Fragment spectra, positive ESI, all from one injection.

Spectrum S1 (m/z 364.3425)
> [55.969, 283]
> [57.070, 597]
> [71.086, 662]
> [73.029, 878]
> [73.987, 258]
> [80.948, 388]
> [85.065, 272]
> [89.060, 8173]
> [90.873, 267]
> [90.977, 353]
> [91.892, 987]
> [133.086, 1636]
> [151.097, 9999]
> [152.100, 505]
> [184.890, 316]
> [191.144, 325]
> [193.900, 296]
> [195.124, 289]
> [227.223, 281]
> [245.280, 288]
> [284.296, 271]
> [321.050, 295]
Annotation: [M+NH4]+ of C20H42O4; a weak lead is 2-[2-(2-tetradecoxyethoxy)ethoxy]ethanol, CCCCCCCCCCCCCCOCCOCCOCCO or something close to it. Class: Organooxygen compounds. It comes off at 399 s.
Chance of each structure for C20H42O4 [M+NH4]+: 2-[2-(2-tetradecoxyethoxy)ethoxy]ethanol, CCCCCCCCCCCCCCOCCOCCOCCO, p=0.50; 2-[2-(2-tetradecan-2-yloxyethoxy)ethoxy]ethanol, CCCCCCCCCCCCC(C)OCCOCCOCCO, p=0.05; something else, p=0.45
Peak formulas, by exact mass: 151.097 = C6H15O4+; 73.029 = C3H5O2+; 71.086 = C5H11+; 57.070 = C4H9+

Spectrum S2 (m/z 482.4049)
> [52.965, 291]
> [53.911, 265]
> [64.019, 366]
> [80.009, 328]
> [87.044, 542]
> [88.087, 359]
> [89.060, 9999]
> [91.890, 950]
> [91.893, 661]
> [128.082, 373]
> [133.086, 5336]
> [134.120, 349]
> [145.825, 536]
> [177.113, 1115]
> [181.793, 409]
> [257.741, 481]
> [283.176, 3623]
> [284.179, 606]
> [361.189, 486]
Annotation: Likely formula C25H52O7 ([M+NH4]+, ion C25H56NO7+). Class: Organooxygen compounds. A better scan would help confirm this. It comes off at 415 s.
Chance of each structure for C25H52O7 [M+NH4]+: CCCCCCCCCCCCCOCCOCCOCCOCCOCCOCCO, p=0.25; CCCCCCCCCCCC(C)OCCOCCOCCOCCOCCOCCO (in silico), p=0.05; something else, p=0.70
Peak formulas, by exact mass: 283.176 = C12H27O7+ (loss of C13H29N); 87.044 = C4H7O2+

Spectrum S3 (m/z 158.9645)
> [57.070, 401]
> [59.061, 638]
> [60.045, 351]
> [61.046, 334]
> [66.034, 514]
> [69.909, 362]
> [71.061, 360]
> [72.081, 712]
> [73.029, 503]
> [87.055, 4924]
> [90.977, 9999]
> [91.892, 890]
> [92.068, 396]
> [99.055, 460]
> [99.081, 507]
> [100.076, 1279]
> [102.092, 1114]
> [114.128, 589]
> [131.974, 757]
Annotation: Reads as inorganic or metal-containing ion. A better scan would help confirm this. It comes off at 417 s.

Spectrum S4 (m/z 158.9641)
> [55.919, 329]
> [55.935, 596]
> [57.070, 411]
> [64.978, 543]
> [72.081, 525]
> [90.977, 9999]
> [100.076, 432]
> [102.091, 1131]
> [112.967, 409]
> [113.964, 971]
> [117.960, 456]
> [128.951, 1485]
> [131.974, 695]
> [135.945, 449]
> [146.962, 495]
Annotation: Reads as inorganic or metal-containing ion. A better scan would help confirm this. It comes off at 392 s.

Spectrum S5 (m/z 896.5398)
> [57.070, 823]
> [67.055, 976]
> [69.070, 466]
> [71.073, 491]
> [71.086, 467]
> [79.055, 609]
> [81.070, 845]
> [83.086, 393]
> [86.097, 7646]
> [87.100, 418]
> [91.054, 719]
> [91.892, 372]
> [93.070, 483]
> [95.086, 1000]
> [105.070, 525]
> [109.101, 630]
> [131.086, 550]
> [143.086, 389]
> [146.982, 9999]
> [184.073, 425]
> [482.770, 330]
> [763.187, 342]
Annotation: By mass alone: 131.086 C10H11+, 109.101 C8H13+, 105.070 C8H9+, 95.086 C7H11+, 91.054 C7H7+, 86.097 C5H12N+, 81.070 C6H9+, 79.055 C6H7+, 67.055 C5H7+, 57.070 C4H9+. It comes off at 414 s.

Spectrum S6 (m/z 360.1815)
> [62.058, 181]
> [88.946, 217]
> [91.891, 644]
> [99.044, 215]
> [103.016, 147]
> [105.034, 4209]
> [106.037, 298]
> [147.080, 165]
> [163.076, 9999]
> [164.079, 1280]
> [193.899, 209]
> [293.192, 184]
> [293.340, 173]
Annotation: Tentatively Di(propylene glycol) dibenzoate, CC(COCC(C)OC(=O)c1ccccc1)OC(=O)c1ccccc1 (C20H22O5, [M+NH4]+). Class: Benzene and substituted derivatives. It comes off at 406 s.
Chance of each structure for C20H22O5 [M+NH4]+: Di(propylene glycol) dibenzoate, CC(COCC(C)OC(=O)c1ccccc1)OC(=O)c1ccccc1, p=0.63; 2-(2-benzoyloxypropoxy)propyl benzoate, CC(COC(=O)c1ccccc1)OCC(C)OC(=O)c1ccccc1, p=0.14; 2-(1-benzoyloxypropan-2-yloxy)propyl benzoate, CC(COC(=O)c1ccccc1)OC(C)COC(=O)c1ccccc1, p=0.06; 3-(3-benzoyloxypropoxy)propyl benzoate, O=C(OCCCOCCCOC(=O)c1ccccc1)c1ccccc1, p=0.04; something else, p=0.13
Peak formulas, by exact mass: 163.076 = C10H11O2+ (loss of C10H15NO3); 105.034 = C7H5O+

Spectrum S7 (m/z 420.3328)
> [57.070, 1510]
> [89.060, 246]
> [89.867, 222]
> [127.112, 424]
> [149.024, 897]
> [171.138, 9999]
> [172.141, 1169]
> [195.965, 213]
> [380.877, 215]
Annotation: [M+NH4]+ of C22H42O6, probably Triethylene glycol bis(2-ethylhexanoate), CCCCC(CC)C(=O)OCCOCCOCCOC(=O)C(CC)CCCC. It comes off at 396 s.
Chance of each structure for C22H42O6 [M+NH4]+: Triethylene glycol bis(2-ethylhexanoate), CCCCC(CC)C(=O)OCCOCCOCCOC(=O)C(CC)CCCC, p=0.75; something else, p=0.25
Peak formulas, by exact mass: 171.138 = C10H19O2+ from *CCOC(=O)C(CC)CCCC; 127.112 = C8H15O+ from *C(=O)C(CC)CCCC; 57.070 = C4H9+ from *CCCC

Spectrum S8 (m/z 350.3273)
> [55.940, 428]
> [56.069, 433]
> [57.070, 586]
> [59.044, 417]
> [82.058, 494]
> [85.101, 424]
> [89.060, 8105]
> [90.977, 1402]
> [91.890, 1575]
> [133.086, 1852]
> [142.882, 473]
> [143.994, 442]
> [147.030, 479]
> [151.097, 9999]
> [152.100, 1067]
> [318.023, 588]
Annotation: [M+NH4]+ of C19H40O4; a weak lead is 2-[2-(2-tridecoxyethoxy)ethoxy]ethanol, CCCCCCCCCCCCCOCCOCCOCCO or something close to it. Class: Organooxygen compounds. A better scan would help confirm this. It comes off at 404 s.
Chance of each structure for C19H40O4 [M+NH4]+: 2-[2-(2-tridecoxyethoxy)ethoxy]ethanol, CCCCCCCCCCCCCOCCOCCOCCO, p=0.52; 2-[2-[2-(11-methyldodecoxy)ethoxy]ethoxy]ethanol, CC(C)CCCCCCCCCCOCCOCCOCCO, p=0.06; something else, p=0.42
Peak formulas, by exact mass: 151.097 = C6H15O4+ (loss of C13H29N); 85.101 = C6H13+; 57.070 = C4H9+

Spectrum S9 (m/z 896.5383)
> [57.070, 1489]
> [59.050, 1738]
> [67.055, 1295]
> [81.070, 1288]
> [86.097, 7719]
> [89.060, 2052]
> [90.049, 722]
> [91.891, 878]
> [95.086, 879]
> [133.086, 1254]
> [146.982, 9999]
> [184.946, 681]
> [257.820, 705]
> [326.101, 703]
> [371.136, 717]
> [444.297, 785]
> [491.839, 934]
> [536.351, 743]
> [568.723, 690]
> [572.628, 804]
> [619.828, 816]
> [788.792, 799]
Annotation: By mass alone: 133.086 C6H13O3+, 95.086 C7H11+, 89.060 C4H9O2+, 86.097 C5H12N+, 81.070 C6H9+, 67.055 C5H7+, 59.050 C3H7O+, 57.070 C4H9+. Possible markers: 89.060 (polyethylene glycol unit), 86.097 (leucine or isoleucine immonium). It comes off at 392 s.

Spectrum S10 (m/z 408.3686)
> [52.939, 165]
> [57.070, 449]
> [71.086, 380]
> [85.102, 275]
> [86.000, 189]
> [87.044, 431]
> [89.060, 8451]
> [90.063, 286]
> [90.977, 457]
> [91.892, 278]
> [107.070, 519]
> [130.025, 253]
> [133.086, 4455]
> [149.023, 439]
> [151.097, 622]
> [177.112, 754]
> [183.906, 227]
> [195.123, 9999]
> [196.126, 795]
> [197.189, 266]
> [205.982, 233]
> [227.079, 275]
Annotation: [M+NH4]+ of C22H46O5; a weak lead is 2-[2-[2-(2-tetradecoxyethoxy)ethoxy]ethoxy]ethanol, CCCCCCCCCCCCCCOCCOCCOCCOCCO or something close to it. Class: Organooxygen compounds. It comes off at 397 s.
Chance of each structure for C22H46O5 [M+NH4]+: 2-[2-[2-(2-tetradecoxyethoxy)ethoxy]ethoxy]ethanol, CCCCCCCCCCCCCCOCCOCCOCCOCCO, p=0.63; something else, p=0.37
Peak formulas, by exact mass: 195.123 = C8H19O5+; 151.097 = C6H15O4+; 107.070 = C4H11O3+; 87.044 = C4H7O2+; 57.070 = C4H9+

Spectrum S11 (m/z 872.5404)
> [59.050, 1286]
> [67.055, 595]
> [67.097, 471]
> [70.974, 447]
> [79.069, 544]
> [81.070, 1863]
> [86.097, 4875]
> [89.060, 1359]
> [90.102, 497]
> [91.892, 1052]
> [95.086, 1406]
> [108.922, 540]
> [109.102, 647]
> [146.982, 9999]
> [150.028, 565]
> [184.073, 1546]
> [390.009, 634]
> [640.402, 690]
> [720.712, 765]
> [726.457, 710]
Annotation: Ion formula probably C47H80NNaO10P+. Another ion of the same compound would help confirm this. It comes off at 394 s.
Peak formulas, by exact mass: 146.982 = C2H5NaO4P+; 109.102 = C8H13+; 95.086 = C7H11+; 86.097 = C5H12N+; 81.070 = C6H9+; 70.974 = NaO3+; 67.055 = C5H7+; 59.050 = C3H7O+

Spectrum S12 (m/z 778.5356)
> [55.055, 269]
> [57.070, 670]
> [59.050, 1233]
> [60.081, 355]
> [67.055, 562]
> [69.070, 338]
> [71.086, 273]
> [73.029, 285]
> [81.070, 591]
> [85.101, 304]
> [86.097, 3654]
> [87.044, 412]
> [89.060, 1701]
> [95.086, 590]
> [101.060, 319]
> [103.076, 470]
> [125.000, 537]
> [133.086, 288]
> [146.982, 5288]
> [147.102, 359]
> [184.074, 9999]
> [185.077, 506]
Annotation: Ion formula probably C42H78NNaO8P+. Class: Glycerophospholipids. It comes off at 406 s.
Peak formulas, by exact mass: 146.982 = C2H5NaO4P+; 103.076 = C5H11O2+; 95.086 = C7H11+; 87.044 = C4H7O2+; 86.097 = C5H12N+; 81.070 = C6H9+; 67.055 = C5H7+; 59.050 = C3H7O+; 57.070 = C4H9+

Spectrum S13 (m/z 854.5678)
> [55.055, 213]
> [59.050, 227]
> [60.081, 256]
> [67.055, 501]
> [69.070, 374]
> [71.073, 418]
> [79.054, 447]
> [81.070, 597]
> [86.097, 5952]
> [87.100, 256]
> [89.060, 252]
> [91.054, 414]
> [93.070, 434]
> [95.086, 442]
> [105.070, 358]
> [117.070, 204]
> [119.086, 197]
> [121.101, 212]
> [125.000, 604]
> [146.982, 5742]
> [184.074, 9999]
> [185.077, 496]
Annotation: Ion formula probably C48H82NNaO8P+. Class: Glycerophospholipids. Another ion of the same compound would help confirm this. It comes off at 414 s.
Peak formulas, by exact mass: 146.982 = C2H5NaO4P+; 95.086 = C7H11+; 93.070 = C7H9+; 91.054 = C7H7+; 86.097 = C5H12N+; 81.070 = C6H9+; 79.054 = C6H7+; 67.055 = C5H7+

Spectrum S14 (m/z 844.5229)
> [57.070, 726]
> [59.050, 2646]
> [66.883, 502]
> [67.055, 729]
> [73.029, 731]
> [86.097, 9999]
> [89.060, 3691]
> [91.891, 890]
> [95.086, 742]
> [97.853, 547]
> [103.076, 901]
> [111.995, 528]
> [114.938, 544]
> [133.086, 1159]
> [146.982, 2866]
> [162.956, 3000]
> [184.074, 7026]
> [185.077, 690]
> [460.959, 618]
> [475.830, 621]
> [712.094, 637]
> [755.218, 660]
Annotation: By mass alone: 133.086 C6H13O3+, 103.076 C5H11O2+, 95.086 C7H11+, 89.060 C4H9O2+, 86.097 C5H12N+, 73.029 C3H5O2+, 67.055 C5H7+, 59.050 C3H7O+, 57.070 C4H9+. Possible markers: 89.060 (polyethylene glycol unit). It comes off at 415 s.

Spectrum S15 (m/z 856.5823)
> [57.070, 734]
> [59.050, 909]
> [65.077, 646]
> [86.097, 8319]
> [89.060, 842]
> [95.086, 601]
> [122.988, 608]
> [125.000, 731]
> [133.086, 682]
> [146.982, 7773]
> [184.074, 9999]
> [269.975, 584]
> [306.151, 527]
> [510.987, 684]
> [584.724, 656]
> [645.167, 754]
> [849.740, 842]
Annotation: Ion formula probably C48H84NNaO8P+. Class: Glycerophospholipids. It comes off at 400 s.
Peak formulas, by exact mass: 146.982 = C2H5NaO4P+; 95.086 = C7H11+; 86.097 = C5H12N+; 59.050 = C3H7O+; 57.070 = C4H9+

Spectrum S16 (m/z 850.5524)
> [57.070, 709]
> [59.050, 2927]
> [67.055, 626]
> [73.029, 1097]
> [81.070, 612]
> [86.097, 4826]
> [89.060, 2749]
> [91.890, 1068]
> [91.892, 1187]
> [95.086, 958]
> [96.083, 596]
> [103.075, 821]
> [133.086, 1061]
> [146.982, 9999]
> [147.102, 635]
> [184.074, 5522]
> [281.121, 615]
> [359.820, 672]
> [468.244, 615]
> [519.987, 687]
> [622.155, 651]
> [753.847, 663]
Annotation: By mass alone: 147.102 C7H15O3+, 133.086 C6H13O3+, 103.075 C5H11O2+, 95.086 C7H11+, 89.060 C4H9O2+, 86.097 C5H12N+, 81.070 C6H9+, 73.029 C3H5O2+, 67.055 C5H7+, 59.050 C3H7O+, 57.070 C4H9+. Possible markers: 89.060 (polyethylene glycol unit). It comes off at 415 s.

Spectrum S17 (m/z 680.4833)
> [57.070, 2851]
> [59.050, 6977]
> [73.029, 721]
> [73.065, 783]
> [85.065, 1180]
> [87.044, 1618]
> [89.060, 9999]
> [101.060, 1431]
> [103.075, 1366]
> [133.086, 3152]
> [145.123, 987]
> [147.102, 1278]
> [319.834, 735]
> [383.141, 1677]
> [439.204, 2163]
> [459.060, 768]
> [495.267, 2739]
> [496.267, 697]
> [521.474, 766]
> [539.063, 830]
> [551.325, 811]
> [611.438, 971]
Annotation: Ion formula probably C42H67NO4P+. A better scan would help confirm this. It comes off at 413 s.

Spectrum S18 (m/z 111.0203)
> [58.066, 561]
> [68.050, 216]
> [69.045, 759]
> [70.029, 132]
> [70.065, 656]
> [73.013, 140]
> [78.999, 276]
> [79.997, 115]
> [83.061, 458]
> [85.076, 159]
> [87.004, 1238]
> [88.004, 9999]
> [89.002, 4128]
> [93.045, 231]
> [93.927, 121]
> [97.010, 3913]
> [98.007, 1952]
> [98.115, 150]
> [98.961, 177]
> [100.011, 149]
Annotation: Unassigned. It comes off at 390 s.

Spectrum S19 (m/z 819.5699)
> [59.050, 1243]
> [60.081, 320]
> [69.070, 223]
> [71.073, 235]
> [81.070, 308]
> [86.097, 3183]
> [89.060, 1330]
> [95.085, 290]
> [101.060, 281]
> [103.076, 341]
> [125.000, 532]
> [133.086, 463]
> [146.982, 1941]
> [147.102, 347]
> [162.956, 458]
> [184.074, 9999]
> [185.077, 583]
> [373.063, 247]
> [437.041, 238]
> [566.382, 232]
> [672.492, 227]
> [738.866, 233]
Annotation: By mass alone: 89.060 C4H9O2+, 86.097 C5H12N+, 59.050 C3H7O+. It comes off at 394 s.

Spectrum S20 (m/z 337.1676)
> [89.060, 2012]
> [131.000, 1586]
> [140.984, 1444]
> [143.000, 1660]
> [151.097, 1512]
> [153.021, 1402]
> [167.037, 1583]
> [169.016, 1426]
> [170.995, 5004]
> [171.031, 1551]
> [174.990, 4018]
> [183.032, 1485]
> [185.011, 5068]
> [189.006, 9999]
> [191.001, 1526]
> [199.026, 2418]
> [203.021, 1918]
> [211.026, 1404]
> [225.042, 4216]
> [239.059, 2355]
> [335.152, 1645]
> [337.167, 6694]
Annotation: Reads as metal adduct ion. It comes off at 392 s.

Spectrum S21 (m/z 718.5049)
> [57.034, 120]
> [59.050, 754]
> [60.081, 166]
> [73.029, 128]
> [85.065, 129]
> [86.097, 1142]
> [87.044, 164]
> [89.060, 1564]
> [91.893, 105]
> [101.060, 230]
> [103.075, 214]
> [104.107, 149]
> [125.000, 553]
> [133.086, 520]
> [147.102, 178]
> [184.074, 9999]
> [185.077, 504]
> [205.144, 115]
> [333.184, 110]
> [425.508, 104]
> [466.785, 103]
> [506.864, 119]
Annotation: By mass alone: 133.086 C6H13O3+, 89.060 C4H9O2+, 86.097 C5H12N+, 59.050 C3H7O+. Possible markers: 89.060 (polyethylene glycol unit). It comes off at 411 s.

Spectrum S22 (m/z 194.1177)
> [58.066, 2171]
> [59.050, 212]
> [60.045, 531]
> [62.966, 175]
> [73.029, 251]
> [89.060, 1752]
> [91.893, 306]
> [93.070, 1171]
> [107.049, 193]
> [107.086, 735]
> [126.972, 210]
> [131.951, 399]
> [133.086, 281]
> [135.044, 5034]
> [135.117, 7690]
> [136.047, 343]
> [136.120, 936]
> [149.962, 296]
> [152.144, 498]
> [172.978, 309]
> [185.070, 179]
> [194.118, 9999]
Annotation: Ion formula probably C11H16NO2+. It comes off at 398 s.
Chance of each structure: (3-carboxyphenyl)methyl-trimethylazanium, C[N+](C)(C)Cc1cccc(C(=O)O)c1 as [M]+, p=0.30; (4-carboxyphenyl)methyl-trimethylazanium, C[N+](C)(C)Cc1ccc(C(=O)O)cc1 as [M]+, p=0.17; 1,3-Benzodioxolylbutanamine, CCC(N)Cc1ccc2c(c1)OCO2 as [M+H]+, p=0.07; something else, p=0.46
Peak formulas, by exact mass: 194.118 = C11H16NO2+ (precursor); 135.117 = C10H15+ (loss of CHNO2); 135.044 = C8H7O2+ (loss of C3H9N); 107.086 = C8H11+ (loss of C3H5NO2); 93.070 = C7H9+ (loss of C4H7NO2); 60.045 = C2H6NO+ (loss of C9H10O); 58.066 = C3H8N+ (loss of C8H8O2)

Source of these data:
Species: Mus musculus
Mass spectrometer: Q Exactive
Preparation in this study: Feces extracted with cold 50% methanol (10 uL per mg), bead homogenized. UHPLC Kinetex C18, water/acetonitrile with 0.1% formic acid, 10 min gradient, Q Exactive, positive ESI, DDA.
Material: serum
Method: C18 positive mode DDA Q Exactive
Title: Maternal Infant Mouse Antibiotics
